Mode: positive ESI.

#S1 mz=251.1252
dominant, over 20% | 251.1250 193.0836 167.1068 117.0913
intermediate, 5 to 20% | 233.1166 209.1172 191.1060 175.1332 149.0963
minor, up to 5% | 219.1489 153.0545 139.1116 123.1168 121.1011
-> Ion C12H20NaO4+, likely [M+Na]+ of C12H20O4; structure open. Estimated probability 0.80. Eluted at 261 s.
Fragment ions: m/z 251.1250 C12H20NaO4+ (precursor); m/z 209.1172 C12H17O3+ loss of H3NaO; m/z 193.0836 C9H14NaO3+ loss of C3H6O; m/z 175.1332 C9H19O3+ loss of C3HNaO; m/z 167.1068 C10H15O2+ loss of C2H5NaO2; m/z 153.0545 C8H9O3+ loss of C4H11NaO; m/z 149.0963 C10H13O+; m/z 139.1116 C9H15O+; m/z 123.1168 C9H15+; m/z 121.1011 C9H13+; m/z 117.0913 C6H13O2+

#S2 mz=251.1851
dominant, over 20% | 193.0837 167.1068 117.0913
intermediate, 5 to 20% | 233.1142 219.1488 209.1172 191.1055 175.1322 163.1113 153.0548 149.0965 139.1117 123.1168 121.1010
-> Best ion formula, uncertain: C12H27O5+. Estimated probability 0.58. Eluted at 261 s.
Fragment ions: m/z 167.1068 C10H15O2+ loss of C2H12O3; m/z 163.1113 C11H15O+ loss of CH12O4; m/z 149.0965 C10H13O+; m/z 139.1117 C9H15O+; m/z 123.1168 C9H15+; m/z 121.1010 C9H13+; m/z 117.0913 C6H13O2+
Possible structures for C12H26O5 [M+H]+ (probability): Tetrapropylene glycol, CC(O)COC(C)COC(C)COC(C)CO, p=0.18; CC(O)COC(C)COCC(C)OCC(C)O, p=0.07; 3,6,9,12,15-Pentaoxaheptadecane, CCOCCOCCOCCOCCOCC, p=0.04; something else, p=0.71

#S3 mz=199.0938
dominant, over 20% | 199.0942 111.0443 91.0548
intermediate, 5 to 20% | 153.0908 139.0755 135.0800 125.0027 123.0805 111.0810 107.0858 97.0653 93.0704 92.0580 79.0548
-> Formula candidates: C8H16NaO4+, score 0.15. Eluted at 261 s.

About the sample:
Acquired on: Q Exactive
Run type: blank
Method: positive mode
Study: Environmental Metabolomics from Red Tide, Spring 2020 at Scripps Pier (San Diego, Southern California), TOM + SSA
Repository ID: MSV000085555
